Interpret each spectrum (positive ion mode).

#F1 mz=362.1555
strong (>30%): 70.0651 [C4H8N+] 72.0807 [C4H10N+] 84.0443 [C4H6NO+] 84.0805 [C5H10N+] 129.1026 [C6H13N2O+]
medium (5-30%): 55.0541 [C4H7+] 58.0166 70.0285 [C3H4NO+] 86.0966 [C5H12N+] 102.0549 [C4H8NO2+] 130.0502 [C5H8NO3+] 175.1204
What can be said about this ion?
[M+H]+ of C14H23N3O8; a weak lead is Val-Asp-Glu, CC(C)C(N)C(=O)NC(CC(=O)O)C(=O)NC(CCC(=O)O)C(=O)O or something close to it. Retention 12.1 min. Collision energy 50.
Ranked candidates for C14H23N3O8 [M+H]+: 0.34 Val-Asp-Glu, CC(C)C(N)C(=O)NC(CC(=O)O)C(=O)NC(CCC(=O)O)C(=O)O | 0.04 Val-Glu-Asp, CC(C)C(N)C(=O)NC(CCC(=O)O)C(=O)NC(CC(=O)O)C(=O)O | 0.62 something else

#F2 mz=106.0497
strong (>30%): 60.0443 [C2H6NO+ (CH2O2 lost)]
medium (5-30%): 42.0338 [C2H4N+ (CH2O2 + H2O lost)] 88.0392 [C3H6NO2+ (H2O lost)] 106.0500 [C3H8NO3+ (precursor)]
weak (<5%): 56.0494 78.9411
Identity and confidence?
[M+H]+ of C3H7NO3, probably SERINE, NC(CO)C(=O)O. Class: Carboxylic acids and derivatives. Retention 12.1 min. Collision energy 50.
Ranked candidates for C3H7NO3 [M+H]+: 0.72 SERINE, NC(CO)C(=O)O | 0.28 something else

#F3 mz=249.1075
strong (>30%): 56.0495 [C3H6N+ (C6H11NO6 lost)] 72.0807 [C4H10N+ (C5H7NO6 lost)] 74.0598 [C3H8NO+ (C6H9NO5 lost)] 84.0445 [C4H6NO+ (C5H11NO5 lost)] 84.0806 [C5H10N+ (C4H7NO6 lost)] 85.0839 148.0608 [C5H10NO4+ (C4H7NO2 lost)]
medium (5-30%): 61.0106 82.0526 86.0880 110.0713 130.0506 [C5H8NO3+ (C4H9NO3 lost)] 140.8850 176.1193 236.2272
Annotation?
[M+H]+ of C9H16N2O6; a weak lead is Thr-Glu, CC(O)C(N)C(=O)NC(CCC(=O)O)C(=O)O or something close to it. Retention 12.1 min. Collision energy 50.
Ranked candidates for C9H16N2O6 [M+H]+: 0.52 Thr-Glu, CC(O)C(N)C(=O)NC(CCC(=O)O)C(=O)O | 0.05 gamma-glutamylthreonine, CC(O)C(NC(=O)CCC(N)C(=O)O)C(=O)O | 0.43 something else

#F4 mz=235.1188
strong (>30%): 56.0494 [C3H6N+ (C8H9N3O2 lost)] 70.0286 [C3H4NO+ (C8H11N3O lost)] 70.0649 [C4H8N+ pyrrolinium (proline/pyrrolidine immonium)] 74.0599 [C3H8NO+ (C8H7N3O lost)] 110.0712 [C5H8N3+ histidine immonium] 120.0653 235.1185 [C11H15N4O2+ (precursor)]
medium (5-30%): 74.0237 [C2H4NO2+ (C9H11N3 lost)] 78.9353 81.0450 [C4H5N2+ (piece *Cc1cnc[nH]1)] 82.0523 83.0605 [C4H7N2+ (piece *Cc1cnc[nH]1)] 84.0443 [C4H6NO+ (C7H9N3O lost)] 88.0394 [C3H6NO2+ (C8H9N3 lost)] 98.0600 [C5H8NO+ (C6H7N3O lost)] 102.0549 [C4H8NO2+ (C7H7N3 lost)] 144.0659 162.1031 [C9H12N3+ (C2H3NO2 lost)] 207.1246 [C10H15N4O+ (CO lost)]
Best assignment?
[M+H]+ of C11H14N4O2, probably Cyclo(his-pro), O=C1C(Cc2cnc[nH]2)N=C(O)C2CCCN12. Class: Carboxylic acids and derivatives. The spectrum may be mixed. Retention 12.1 min. Collision energy 50.
Ranked candidates for C11H14N4O2 [M+H]+: 0.70 Cyclo(his-pro), O=C1C(Cc2cnc[nH]2)N=C(O)C2CCCN12 | 0.04 CC1CC2NC(=O)C(Cc3cnc[nH]3)N2C1=O (in silico) | 0.26 something else

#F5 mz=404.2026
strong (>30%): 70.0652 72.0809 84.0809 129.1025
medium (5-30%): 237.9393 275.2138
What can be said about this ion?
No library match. Formula candidates: C17H30N3O8+ 0.54. The first would be C17H29N3O8 as [M+H]+. If C17H30N3O8+: fragment formulas: 129.1025 C6H13N2O+, 84.0809 C5H10N+, 72.0809 C4H10N+, 70.0652 C4H8N+. Retention 12.1 min. Collision energy 50.

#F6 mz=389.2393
strong (>30%): 84.0807 [C5H10N+] 86.0963 [C5H12N+] 129.1021 [C6H13N2O+]
medium (5-30%): 84.0445 [C4H6NO+] 130.0864 [C6H12NO2+] 147.1128 [C6H15N2O2+] 215.1388 [C10H19N2O3+ (C7H14N2O3 lost)] 240.1347 [C11H18N3O3+ (C6H15NO3 lost)] 258.1444 [C11H20N3O4+ (C6H13NO2 lost)]
weak (<5%): 56.0493 70.0652 101.1072 102.0552 [C4H8NO2+] 276.1578 389.2407 [C17H33N4O6+ (precursor)]
Which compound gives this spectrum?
[M+H]+ of C17H32N4O6; a weak lead is Lys-Ile-Glu, CCC(C)C(NC(=O)C(N)CCCCN)C(=O)NC(CCC(=O)O)C(=O)O or something close to it. Retention 12.1 min. Collision energy 50.
Ranked candidates for C17H32N4O6 [M+H]+: 0.30 Lys-Ile-Glu, CCC(C)C(NC(=O)C(N)CCCCN)C(=O)NC(CCC(=O)O)C(=O)O | 0.11 Lys-Leu-Glu, CC(C)CC(NC(=O)C(N)CCCCN)C(=O)NC(CCC(=O)O)C(=O)O | 0.59 something else

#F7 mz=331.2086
strong (>30%): 70.0650 [C4H8N+]
medium (5-30%): 60.0556 71.0490 [C4H7O+] 72.0807 [C4H10N+] 84.0807 [C5H10N+] 112.0868 [C5H10N3+] 129.1025 [C6H13N2O+] 147.0887 169.1332 [C9H17N2O+ (C4H10N4O3 lost)] 175.1174 211.1558 [C10H19N4O+ (C3H8N2O3 lost)] 331.2078 [C13H27N6O4+ (precursor)]
Annotation?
[M+H]+ of C13H26N6O4; a weak lead is Arg-Val-Gly, CC(C)C(NC(=O)C(N)CCCN=C(N)N)C(=O)NCC(=O)O or something close to it. Class: Carboxylic acids and derivatives. Retention 12.1 min. Collision energy 50.
Ranked candidates for C13H26N6O4 [M+H]+: 0.40 Arg-Val-Gly, CC(C)C(NC(=O)C(N)CCCN=C(N)N)C(=O)NCC(=O)O | 0.60 something else

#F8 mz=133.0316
strong (>30%): 44.9792 [CHS+ (C4H8O2 lost)] 61.0106 [C2H5S+ (C3H4O2 lost)] 87.0262 [C4H7S+ (CH2O2 lost)] 87.0998 133.0314 [C5H9O2S+ (precursor)]
medium (5-30%): 53.0386 [C4H5+ (CH4O2S lost)] 57.0334 [C3H5O+ (C2H4OS lost)] 58.9950 [C2H3S+ (C3H6O2 lost)] 77.0056 [C2H5OS+ (C3H4O lost)] 85.0107 [C4H5S+ (CH4O2 lost)] 85.0285 [C4H5O2+ (CH4S lost)] 86.0966 105.0007 [C3H5O2S+ (C2H4 lost)]
Identity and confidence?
C5H9O2S+; most likely C5H8O2S as [M+H]+. No structure assigned. Retention 12.1 min. Collision energy 50.
Ranked candidates for C5H8O2S [M+H]+: 0.19 3-methylsulfanyloxolan-2-one, CSC1CCOC1=O | 0.81 something else

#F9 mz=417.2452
strong (>30%): 70.0650 [C4H8N+]
medium (5-30%): 60.0555 84.0807 [C5H10N+] 86.0964 [C5H12N+] 112.0868 [C5H10N3+] 140.0820 [C6H10N3O+] 175.1196 [C6H15N4O2+] 241.1294 [C10H17N4O3+ (C7H16N2O3 lost)] 287.1355 [C11H19N4O5+ (C6H14N2O lost)] 304.1617 [C11H22N5O5+ (C6H11NO lost)] 400.2198 417.2457 [C17H33N6O6+ (precursor)]
weak (<5%): 71.0494 [C4H7O+] 84.0444 [C4H6NO+] 98.0605 115.0858 199.1076 288.2039
Best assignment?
[M+H]+ of C17H32N6O6; a weak lead is Arg-Glu-Ile, CCC(C)C(NC(=O)C(CCC(=O)O)NC(=O)C(N)CCCN=C(N)N)C(=O)O or something close to it. Retention 12.1 min. Collision energy 50.
Ranked candidates for C17H32N6O6 [M+H]+: 0.18 Arg-Glu-Ile, CCC(C)C(NC(=O)C(CCC(=O)O)NC(=O)C(N)CCCN=C(N)N)C(=O)O | 0.11 Arg-Glu-Leu, CC(C)CC(NC(=O)C(CCC(=O)O)NC(=O)C(N)CCCN=C(N)N)C(=O)O | 0.71 something else

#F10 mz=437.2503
strong (>30%): 70.0650 [C4H8N+] 72.0807 [C4H10N+] 274.1883
medium (5-30%): 55.0542 [C4H7+] 56.0493 [C3H6N+] 60.0556 71.0683 112.0869 [C5H10N3+] 113.0710 [C5H9N2O+] 115.0866 [C5H11N2O+] 158.0920 [C6H12N3O2+] 175.1188 [C6H15N4O2+] 239.1497 [C11H19N4O2+ (C9H14N2O3 lost)] 257.1614 [C11H21N4O3+ (C9H12N2O2 lost)] 321.1566 [C17H23NO5+•] 437.2527 [C20H33N6O5+ (precursor)]
weak (<5%): 71.0485 116.0706 [C5H10NO2+] 122.0382 127.0863 136.0756 [C8H10NO+]
Which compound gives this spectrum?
[M+H]+ of C20H32N6O5; a weak lead is Val-Arg-Tyr, CC(C)C(N)C(=O)NC(CCCN=C(N)N)C(=O)NC(Cc1ccc(O)cc1)C(=O)O or something close to it. Retention 12.2 min. Collision energy 50.
Ranked candidates for C20H32N6O5 [M+H]+: 0.29 Val-Arg-Tyr, CC(C)C(N)C(=O)NC(CCCN=C(N)N)C(=O)NC(Cc1ccc(O)cc1)C(=O)O | 0.71 something else

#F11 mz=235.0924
strong (>30%): 70.0650 [C4H8N+ (C4H7NO6 lost)] 74.0599 [C3H8NO+ (C5H7NO5 lost)] 110.0711 120.0656 [C4H10NO3+ (C4H5NO3 lost)]
medium (5-30%): 56.0495 [C3H6N+ (C5H9NO6 lost)] 70.0286 [C3H4NO+ (C5H11NO5 lost)] 74.0236 [C2H4NO2+ (C6H11NO4 lost)] 82.0526 84.0445 [C4H6NO+ (C4H9NO5 lost)] 88.0394 [C3H6NO2+ (C5H9NO4 lost)] 98.0604 [C5H8NO+ (C3H7NO5 lost)] 102.0549 [C4H8NO2+ (C4H7NO4 lost)] 120.0562 130.0498 [C5H8NO3+ (C3H7NO3 lost)] 136.0392 [C7H6NO2+ (CH9NO4 lost)] 144.0651 [C6H10NO3+ (C2H5NO3 lost)] 162.1029
Identity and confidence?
C8H15N2O6+; most likely C8H14N2O6 as [M+H]+. No structure assigned. Retention 12.1 min. Collision energy 50.
Ranked candidates for C8H14N2O6 [M+H]+: 0.35 beta-aspartyl-threonine, CC(O)C(NC(=O)CC(N)C(=O)O)C(=O)O | 0.06 aspartylthreonine, CC(O)C(NC(=O)C(N)CC(=O)O)C(=O)O | 0.59 something else

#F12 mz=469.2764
strong (>30%): 70.0649 [C4H8N+]
medium (5-30%): 82.9530 84.0805 [C5H10N+] 217.0178 220.9969
Annotation?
Composition C21H37N6O6+; not identified further. A better scan would help confirm this. Retention 12.1 min. Collision energy 50.

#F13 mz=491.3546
strong (>30%): 55.0542 [C4H7+] 70.0653 [C4H8N+] 72.0808 [C4H10N+] 84.0443 [C4H6NO+] 84.0810 [C5H10N+] 86.0966 [C5H12N+] 102.0556 [C4H8NO2+] 129.1019 [C6H13N2O+] 130.0507 [C5H8NO3+] 148.0598 [C5H10NO4+] 245.0773 319.8555
What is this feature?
C22H47N6O6+; most likely C11H23N3O3 as [2M+H]+. No structure assigned. This ion alone may not settle the call. Retention 12.1 min. Collision energy 50.

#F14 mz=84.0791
strong (>30%): 84.0806 [C5H10N+ (precursor)]
medium (5-30%): 56.0494 [C3H6N+ (C2H4 lost)]
weak (<5%): 41.0385 [C3H5+ (C2H5N lost)] 52.9184 55.0541 [C4H7+ (CH3N lost)]
What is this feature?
C5H10N+; most likely C5H9N as [M+H]+. No structure assigned. The spectrum may be mixed. Retention 12.1 min. Collision energy 50.
Ranked candidates for C5H9N [M+H]+: 0.11 Pentanenitrile, CCCCC#N | 0.05 2-ethyl-3-methyl-2H-azirine, CCC1N=C1C | 0.05 2-Methylbutyronitrile, CCC(C)C#N | 0.79 something else

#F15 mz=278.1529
strong (>30%): 56.0494 [C3H6N+] 61.0106 [C2H5S+] 84.0807 [C5H10N+ (C6H14N2O3S lost)] 130.0862 [C6H12NO2+ (C5H12N2OS lost)]
medium (5-30%): 104.0528 [C4H10NS+ (C7H14N2O3 lost)] 129.1022 [C6H13N2O+ (C5H11NO2S lost)] 147.1128 [C6H15N2O2+ (C5H9NOS lost)]
weak (<5%): 74.0599 101.1073 278.1535 [C11H24N3O3S+ (precursor)]
Annotation?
[M+H]+ of C11H23N3O3S; a weak lead is methionyllysine, CSCCC(N)C(=O)NC(CCCCN)C(=O)O or something close to it. Retention 12.2 min. Collision energy 50.
Ranked candidates for C11H23N3O3S [M+H]+: 0.66 methionyllysine, CSCCC(N)C(=O)NC(CCCCN)C(=O)O | 0.34 something else

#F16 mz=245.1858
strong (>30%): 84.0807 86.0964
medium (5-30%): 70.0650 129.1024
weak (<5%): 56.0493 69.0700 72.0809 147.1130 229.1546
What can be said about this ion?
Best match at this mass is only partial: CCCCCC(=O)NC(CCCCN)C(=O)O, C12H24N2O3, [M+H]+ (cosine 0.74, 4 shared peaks). Formula: undetermined. Low-mass fragments fit 129.1024 C6H13N2O+, 86.0964 C5H12N+, 84.0807 C5H10N+, 70.0650 C4H8N+. Retention 12.1 min. Collision energy 50.

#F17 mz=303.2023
strong (>30%): 58.0650 [C3H8N+] 72.0806 [C4H10N+] 84.0807 [C5H10N+] 85.0839 91.0541 [C7H7+]
medium (5-30%): 73.0839 129.1022 [C6H13N2O+ (C7H14N2O3 lost)] 130.0864 [C6H12NO2+ (C7H15N3O2 lost)] 130.1058 147.1123 [C6H15N2O2+ (C7H12N2O2 lost)] 212.2369
weak (<5%): 70.0650 [C4H8N+] 131.0904 143.9437
Identity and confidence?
C13H27N4O4+; most likely C13H26N4O4 as [M+H]+. No structure assigned. A better scan would help confirm this. Retention 12.2 min. Collision energy 50.
Ranked candidates for C13H26N4O4 [M+H]+: 0.09 Lys-Val-Gly, CC(C)C(NC(=O)C(N)CCCCN)C(=O)NCC(=O)O | 0.08 glycylvalyllysine, CC(C)C(NC(=O)CN)C(=O)NC(CCCCN)C(=O)O | 0.83 something else

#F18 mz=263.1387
strong (>30%): 70.0651 [C4H8N+ (C10H11NO3 lost)]
medium (5-30%): 86.0962 [C5H12N+ (C9H7NO3 lost)]
weak (<5%): 58.0809 97.8524
What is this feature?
C14H19N2O3+; most likely C14H18N2O3 as [M+H]+. No structure assigned. Retention 12.1 min. Collision energy 50.
Ranked candidates for C14H18N2O3 [M+H]+: 0.29 Prolylyphenylalanine, O=C(O)C(Cc1ccccc1)NC(=O)C1CCCN1 | 0.71 something else

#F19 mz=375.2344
strong (>30%): 70.0650 [C4H8N+] 72.0807 [C4H10N+] 84.0806 [C5H10N+] 129.1021 [C6H13N2O+] 130.0861 [C6H12NO2+]
medium (5-30%): 55.0541 [C4H7+] 84.0442 [C4H6NO+] 86.0965 [C5H12N+] 102.0551 [C4H8NO2+] 138.0916 [C8H12NO+] 147.1126 [C6H15N2O2+] 183.1127 [C9H15N2O2+ (C6H16N4O3 lost)] 201.1235 [C9H17N2O3+ (C6H14N4O2 lost)] 211.1548 [C10H19N4O+ (C5H12N2O4 lost)] 357.2130 375.2340 [C15H31N6O5+ (precursor)]
weak (<5%): 60.0556 112.0865 [C5H10N3+] 156.1023 [C8H14NO2+] 175.1193
What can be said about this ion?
C15H31N6O5+; most likely C15H30N6O5 as [M+H]+. No structure assigned. A better scan would help confirm this. The spectrum may be mixed. Retention 12.1 min. Collision energy 50.

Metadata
Organism: Escherichia coli
Acquired on: Thermo Orbitrap Exploris 240
Strain: clinical isolate
Material: culture supernatant
Dose: 4x MIC
Time: 0 h
Data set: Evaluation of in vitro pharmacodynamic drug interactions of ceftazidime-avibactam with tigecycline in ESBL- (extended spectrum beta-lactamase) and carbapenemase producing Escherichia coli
